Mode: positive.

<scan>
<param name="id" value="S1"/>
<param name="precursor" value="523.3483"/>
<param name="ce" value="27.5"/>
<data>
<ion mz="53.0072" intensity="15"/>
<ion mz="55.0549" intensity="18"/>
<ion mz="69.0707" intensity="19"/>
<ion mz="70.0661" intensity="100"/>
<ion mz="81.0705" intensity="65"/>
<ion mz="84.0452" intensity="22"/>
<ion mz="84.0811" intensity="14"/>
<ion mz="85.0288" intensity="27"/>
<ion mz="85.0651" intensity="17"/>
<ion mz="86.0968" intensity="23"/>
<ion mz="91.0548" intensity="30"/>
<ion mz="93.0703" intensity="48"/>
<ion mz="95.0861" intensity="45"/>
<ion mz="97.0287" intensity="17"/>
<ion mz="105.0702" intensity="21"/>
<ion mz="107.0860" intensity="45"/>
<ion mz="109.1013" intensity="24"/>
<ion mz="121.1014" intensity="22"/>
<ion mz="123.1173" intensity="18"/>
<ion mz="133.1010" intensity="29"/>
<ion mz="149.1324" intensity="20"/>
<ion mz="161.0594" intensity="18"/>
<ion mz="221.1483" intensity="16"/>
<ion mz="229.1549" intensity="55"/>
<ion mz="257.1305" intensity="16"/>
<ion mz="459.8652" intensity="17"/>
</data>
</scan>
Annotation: Low-mass fragments fit 149.1324 C11H17+, 133.1010 C10H13+, 123.1173 C9H15+, 121.1014 C9H13+, 109.1013 C8H13+, 107.0860 C8H11+, 105.0702 C8H9+, 97.0287 C5H5O2+, 95.0861 C7H11+, 93.0703 C7H9+, 91.0548 C7H7+, 86.0968 C5H12N+, 85.0651 C5H9O+, 85.0288 C4H5O2+, 84.0811 C5H10N+. Formula: undetermined. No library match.

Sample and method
Organism listed for the study: Amorpha fruticosa
Mass spectrometer: Q Exactive
Project: Reference metabolome of Amorpha fruticosa, several tissues, redundant spectra removed
